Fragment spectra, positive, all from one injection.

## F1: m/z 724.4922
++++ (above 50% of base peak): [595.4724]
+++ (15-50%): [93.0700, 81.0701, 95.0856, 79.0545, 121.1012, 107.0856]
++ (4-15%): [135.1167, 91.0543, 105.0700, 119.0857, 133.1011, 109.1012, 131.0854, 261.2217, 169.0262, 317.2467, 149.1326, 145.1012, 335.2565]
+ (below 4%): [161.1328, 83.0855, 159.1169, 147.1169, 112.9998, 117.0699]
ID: Tentative composition C40H71NO8P+. Eluted at 6.0 min.
Fragment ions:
317.2467 C21H33O2+
261.2217 C18H29O+
169.0262 C4H10O5P+
149.1326 C11H17+
145.1012 C11H13+
135.1167 C10H15+
133.1011 C10H13+
131.0854 C10H11+
119.0857 C9H11+
109.1012 C8H13+
107.0856 C8H11+
105.0700 C8H9+
95.0856 C7H11+
93.0700 C7H9+
91.0543 C7H7+
81.0701 C6H9+
79.0545 C6H7+

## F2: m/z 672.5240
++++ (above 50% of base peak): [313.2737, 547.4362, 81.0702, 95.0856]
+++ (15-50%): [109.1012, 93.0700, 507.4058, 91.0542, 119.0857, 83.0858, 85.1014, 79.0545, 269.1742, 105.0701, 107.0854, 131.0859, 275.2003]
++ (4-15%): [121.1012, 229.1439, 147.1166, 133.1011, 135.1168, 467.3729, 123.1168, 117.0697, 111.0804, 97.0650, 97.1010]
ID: Tentative composition C34H74NO11+. The call may need more than this one scan. Eluted at 6.0 min.
Fragment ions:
313.2737 C19H37O3+
275.2003 C18H27O2+
269.1742 C15H25O4+
229.1439 C12H21O4+
147.1166 C11H15+
135.1168 C10H15+
133.1011 C10H13+
131.0859 C10H11+
123.1168 C9H15+
119.0857 C9H11+
117.0697 C9H9+
111.0804 C7H11O+
109.1012 C8H13+
107.0854 C8H11+
105.0701 C8H9+
97.1010 C7H13+
97.0650 C6H9O+
95.0856 C7H11+
93.0700 C7H9+
91.0542 C7H7+
85.1014 C6H13+
83.0858 C6H11+
81.0702 C6H9+
79.0545 C6H7+

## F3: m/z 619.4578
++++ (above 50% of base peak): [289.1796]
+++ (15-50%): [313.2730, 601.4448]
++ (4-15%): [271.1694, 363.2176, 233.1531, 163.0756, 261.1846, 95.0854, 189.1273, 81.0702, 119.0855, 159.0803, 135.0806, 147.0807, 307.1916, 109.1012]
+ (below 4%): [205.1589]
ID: Tentative composition C37H63O7+. Eluted at 6.0 min.
Fragment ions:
601.4448 C37H61O6+ loss of H2O
363.2176 C21H31O5+
313.2730 C19H37O3+
307.1916 C18H27O4+
289.1796 C18H25O3+
271.1694 C18H23O2+
261.1846 C17H25O2+
233.1531 C15H21O2+
189.1273 C13H17O+
163.0756 C10H11O2+
159.0803 C11H11O+
147.0807 C10H11O+
135.0806 C9H11O+
119.0855 C9H11+
109.1012 C8H13+
95.0854 C7H11+
81.0702 C6H9+

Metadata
Organism or sample type: Cucumis melo
Acquired on: Q Exactive
Study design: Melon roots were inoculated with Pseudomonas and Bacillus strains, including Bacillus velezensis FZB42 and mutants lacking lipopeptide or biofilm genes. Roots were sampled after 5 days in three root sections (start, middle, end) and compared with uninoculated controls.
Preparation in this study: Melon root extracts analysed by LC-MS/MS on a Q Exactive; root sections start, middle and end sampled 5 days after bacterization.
Sample: material: root, end section; time: 5 days
Project: bacterized roots
